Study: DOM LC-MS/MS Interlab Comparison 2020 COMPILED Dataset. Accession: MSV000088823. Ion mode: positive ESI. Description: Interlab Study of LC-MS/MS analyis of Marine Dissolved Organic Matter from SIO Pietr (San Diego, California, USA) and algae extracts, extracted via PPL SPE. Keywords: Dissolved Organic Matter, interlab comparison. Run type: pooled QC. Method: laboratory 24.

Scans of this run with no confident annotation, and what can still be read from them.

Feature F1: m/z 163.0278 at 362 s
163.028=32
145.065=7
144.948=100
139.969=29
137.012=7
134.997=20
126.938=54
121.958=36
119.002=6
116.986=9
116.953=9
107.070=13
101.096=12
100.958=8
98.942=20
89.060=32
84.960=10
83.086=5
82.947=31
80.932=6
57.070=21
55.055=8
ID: Mass differences fit C2H4 to 134.997. By mass alone: 55.055 C4H7+.

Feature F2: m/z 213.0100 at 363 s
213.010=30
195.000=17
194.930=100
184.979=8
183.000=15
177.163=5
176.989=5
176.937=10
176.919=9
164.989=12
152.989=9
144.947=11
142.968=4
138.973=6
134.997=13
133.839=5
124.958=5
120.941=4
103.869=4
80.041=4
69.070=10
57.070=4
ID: Mass differences fit H2O to 195.000, CH2O to 183.000, C5H8 to 144.947.

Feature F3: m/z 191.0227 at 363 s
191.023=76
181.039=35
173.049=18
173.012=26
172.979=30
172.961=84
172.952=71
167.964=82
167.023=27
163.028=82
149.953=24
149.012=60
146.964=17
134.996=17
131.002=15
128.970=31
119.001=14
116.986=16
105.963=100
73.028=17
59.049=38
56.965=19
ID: Likely metal adduct ion.

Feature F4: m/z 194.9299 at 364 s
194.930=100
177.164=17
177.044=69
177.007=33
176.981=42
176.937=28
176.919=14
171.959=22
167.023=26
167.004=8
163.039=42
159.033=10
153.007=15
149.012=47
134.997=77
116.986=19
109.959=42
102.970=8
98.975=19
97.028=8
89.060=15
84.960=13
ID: Mass differences fit H2O to 176.919.

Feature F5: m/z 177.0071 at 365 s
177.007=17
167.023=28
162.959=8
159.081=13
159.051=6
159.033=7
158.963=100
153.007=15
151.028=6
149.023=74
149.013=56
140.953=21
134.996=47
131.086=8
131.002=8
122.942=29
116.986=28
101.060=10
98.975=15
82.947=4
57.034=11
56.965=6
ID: Probably not a sample metabolite as such: calcium adduct ion, CaC4H9O5+.

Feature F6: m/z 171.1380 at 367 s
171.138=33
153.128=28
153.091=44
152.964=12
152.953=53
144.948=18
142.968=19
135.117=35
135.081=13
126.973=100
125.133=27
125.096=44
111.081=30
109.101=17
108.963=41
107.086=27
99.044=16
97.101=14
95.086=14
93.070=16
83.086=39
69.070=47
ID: Mass differences fit H2O to 153.128, 2 H2O to 135.117, CH2O2 to 125.133, C2H6O to 125.096. Ion C10H19O2+, likely [M+H]+ of C10H18O2; structure open.

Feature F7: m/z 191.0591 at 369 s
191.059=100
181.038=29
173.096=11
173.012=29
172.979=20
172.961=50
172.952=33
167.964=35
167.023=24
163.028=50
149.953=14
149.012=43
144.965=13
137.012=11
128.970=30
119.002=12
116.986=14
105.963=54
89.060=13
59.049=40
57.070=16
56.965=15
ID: Likely metal adduct ion.

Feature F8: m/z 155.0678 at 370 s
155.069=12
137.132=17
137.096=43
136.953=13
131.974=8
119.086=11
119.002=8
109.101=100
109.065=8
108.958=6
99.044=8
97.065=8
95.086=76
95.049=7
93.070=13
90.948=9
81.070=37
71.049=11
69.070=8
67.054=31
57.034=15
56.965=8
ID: Best ion formula, uncertain: C6H12NaO3+. Some main peaks are unassigned, so the spectrum may be mixed.

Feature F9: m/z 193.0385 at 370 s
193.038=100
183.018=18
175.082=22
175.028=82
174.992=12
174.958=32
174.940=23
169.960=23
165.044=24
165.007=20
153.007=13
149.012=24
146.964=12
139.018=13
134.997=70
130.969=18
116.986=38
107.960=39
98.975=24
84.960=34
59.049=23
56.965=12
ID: Probably not a sample metabolite as such: calcium adduct ion, CaC5H13O5+.

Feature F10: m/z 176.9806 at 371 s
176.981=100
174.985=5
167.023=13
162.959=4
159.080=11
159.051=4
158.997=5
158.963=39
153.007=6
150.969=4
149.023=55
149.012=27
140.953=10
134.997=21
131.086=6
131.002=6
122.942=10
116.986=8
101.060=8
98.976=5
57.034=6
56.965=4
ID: Not annotated.

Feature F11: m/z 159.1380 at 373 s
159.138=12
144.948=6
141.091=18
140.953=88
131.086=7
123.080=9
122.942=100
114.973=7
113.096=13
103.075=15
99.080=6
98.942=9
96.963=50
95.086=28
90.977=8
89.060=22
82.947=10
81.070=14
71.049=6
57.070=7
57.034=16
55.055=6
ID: Mass differences fit C2H6O to 113.096, C4H8 to 103.075. Ion C9H19O2+, likely [M+H]+ of C9H18O2; structure open.

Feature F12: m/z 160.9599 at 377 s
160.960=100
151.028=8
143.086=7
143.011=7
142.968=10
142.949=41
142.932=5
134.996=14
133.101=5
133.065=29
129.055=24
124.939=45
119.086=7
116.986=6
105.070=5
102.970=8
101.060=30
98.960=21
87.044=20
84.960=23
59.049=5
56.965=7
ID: Mass differences fit H2O to 142.949, 2 H2O to 124.939.

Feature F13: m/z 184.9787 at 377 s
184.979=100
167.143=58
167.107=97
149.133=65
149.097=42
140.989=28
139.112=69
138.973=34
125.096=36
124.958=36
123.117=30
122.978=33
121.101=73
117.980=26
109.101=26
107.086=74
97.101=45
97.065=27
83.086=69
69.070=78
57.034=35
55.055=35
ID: Mass differences fit CO2 to 140.989, CH2O2 to 138.973, C2H4O2 to 124.958.

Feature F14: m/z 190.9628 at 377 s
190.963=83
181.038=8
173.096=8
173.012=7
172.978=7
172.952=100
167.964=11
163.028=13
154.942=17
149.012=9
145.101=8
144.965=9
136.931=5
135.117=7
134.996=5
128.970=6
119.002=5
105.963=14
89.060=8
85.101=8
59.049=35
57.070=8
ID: Mass differences fit H2O to 172.952, 2 H2O to 154.942.

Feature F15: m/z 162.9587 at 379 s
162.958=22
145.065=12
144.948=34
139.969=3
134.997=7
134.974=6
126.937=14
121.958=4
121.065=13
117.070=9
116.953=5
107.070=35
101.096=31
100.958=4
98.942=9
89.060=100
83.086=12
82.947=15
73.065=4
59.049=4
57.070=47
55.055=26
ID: Mass differences fit H2O to 144.948, 2 H2O to 126.937.

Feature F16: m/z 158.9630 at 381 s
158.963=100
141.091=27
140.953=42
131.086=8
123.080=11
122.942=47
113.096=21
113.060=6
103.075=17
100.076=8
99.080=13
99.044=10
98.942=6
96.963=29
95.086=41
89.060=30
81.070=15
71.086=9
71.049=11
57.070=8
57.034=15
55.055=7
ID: Mass differences fit H2O to 140.953, 2 H2O to 122.942, C2H4O2 to 98.942.

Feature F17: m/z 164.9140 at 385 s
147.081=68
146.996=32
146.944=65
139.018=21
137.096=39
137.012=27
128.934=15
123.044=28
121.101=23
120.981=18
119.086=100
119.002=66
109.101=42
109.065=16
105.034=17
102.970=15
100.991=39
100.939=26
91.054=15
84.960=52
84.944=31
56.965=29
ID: Unknown.

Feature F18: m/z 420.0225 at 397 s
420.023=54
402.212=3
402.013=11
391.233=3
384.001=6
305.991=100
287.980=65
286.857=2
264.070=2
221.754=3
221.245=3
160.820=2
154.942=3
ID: Mass differences fit H2O to 402.013, C5H8O4 to 287.980. Ranked ion formulas (unconfirmed): C12H17NNaO10P2+, score 0.50; C14H17Cl2NNaO8+, score 0.26; C13H17ClNNaO9P+, score 0.08.

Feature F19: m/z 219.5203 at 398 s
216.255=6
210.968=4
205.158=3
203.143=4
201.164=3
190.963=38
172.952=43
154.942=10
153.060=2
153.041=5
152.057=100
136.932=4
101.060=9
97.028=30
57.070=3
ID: Unassigned.

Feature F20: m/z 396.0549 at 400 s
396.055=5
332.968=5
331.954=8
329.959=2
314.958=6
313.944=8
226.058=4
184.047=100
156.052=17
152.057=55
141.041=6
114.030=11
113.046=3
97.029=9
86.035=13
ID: By mass alone: 97.029 C5H5O2+.

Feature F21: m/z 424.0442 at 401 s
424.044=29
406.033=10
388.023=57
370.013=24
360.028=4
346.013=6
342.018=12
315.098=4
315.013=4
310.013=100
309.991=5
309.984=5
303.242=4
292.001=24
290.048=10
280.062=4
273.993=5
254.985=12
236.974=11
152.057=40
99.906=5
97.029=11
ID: Mass differences fit 2 H2O to 388.023, 3 H2O to 370.013, C5H8O4 to 292.001. By mass alone: 97.029 C5H5O2+.

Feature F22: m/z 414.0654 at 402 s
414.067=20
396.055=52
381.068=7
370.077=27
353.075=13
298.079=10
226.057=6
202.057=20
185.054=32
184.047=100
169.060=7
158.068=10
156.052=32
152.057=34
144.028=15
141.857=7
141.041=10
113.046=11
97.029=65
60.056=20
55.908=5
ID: Mass differences fit H2O to 396.055, CO2 to 370.077. By mass alone: 97.029 C5H5O2+.
